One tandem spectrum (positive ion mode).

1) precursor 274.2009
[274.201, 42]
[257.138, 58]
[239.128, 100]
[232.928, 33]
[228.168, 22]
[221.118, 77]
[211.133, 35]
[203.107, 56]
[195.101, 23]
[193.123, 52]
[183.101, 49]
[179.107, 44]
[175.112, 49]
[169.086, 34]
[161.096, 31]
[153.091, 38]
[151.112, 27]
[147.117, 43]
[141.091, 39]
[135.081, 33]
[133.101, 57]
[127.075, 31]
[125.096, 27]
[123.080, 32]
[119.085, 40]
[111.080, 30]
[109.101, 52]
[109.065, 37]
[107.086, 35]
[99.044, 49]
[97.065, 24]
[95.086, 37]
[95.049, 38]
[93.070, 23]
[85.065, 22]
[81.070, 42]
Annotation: Tentative composition C14H28NO4+. Observed at 130 s.
Peak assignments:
  m/z 274.201 C14H28NO4+ precursor
  m/z 211.133 C12H19O3+ (C2H9NO lost)
  m/z 193.123 C12H17O2+ (C2H11NO2 lost)
  m/z 179.107 C11H15O2+ (C3H13NO2 lost)
  m/z 175.112 C12H15O+ (C2H13NO3 lost)
  m/z 161.096 C11H13O+
  m/z 147.117 C11H15+
  m/z 141.091 C8H13O2+
  m/z 135.081 C9H11O+
  m/z 133.101 C10H13+
  m/z 127.075 C7H11O2+
  m/z 125.096 C8H13O+
  m/z 123.080 C8H11O+
  m/z 119.085 C9H11+
  m/z 111.080 C7H11O+
  m/z 109.101 C8H13+
  m/z 109.065 C7H9O+
  m/z 107.086 C8H11+
  m/z 99.044 C5H7O2+
  m/z 97.065 C6H9O+
  m/z 95.086 C7H11+
  m/z 95.049 C6H7O+
  m/z 93.070 C7H9+
  m/z 85.065 C5H9O+
  m/z 81.070 C6H9+

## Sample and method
Sample origin: Homo sapiens
MS platform: Q Exactive
Sample: method: C18 reverse phase, positive ESI, Q Exactive; material: oral cavity swab; extract: ethanol-water (9:1); time: day 6
